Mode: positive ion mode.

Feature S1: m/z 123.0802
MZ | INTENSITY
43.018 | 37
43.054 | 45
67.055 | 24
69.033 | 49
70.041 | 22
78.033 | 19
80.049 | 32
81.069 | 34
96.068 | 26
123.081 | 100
Likely formula C8H10O ([M+H]+, ion C8H11O+). (p = 0.74).
Fragment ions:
- 43.018 C2H3O+ loss of C6H8
- 43.054 C3H7+ loss of C5H4O
- 67.055 C5H7+ loss of C3H4O
- 69.033 C4H5O+ loss of C4H6
- 81.069 C6H9+ loss of C2H2O
- 123.081 precursor

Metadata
Sample origin: Homo sapiens
Mass spectrometer: 6545 Q-TOF LC/MS
Study: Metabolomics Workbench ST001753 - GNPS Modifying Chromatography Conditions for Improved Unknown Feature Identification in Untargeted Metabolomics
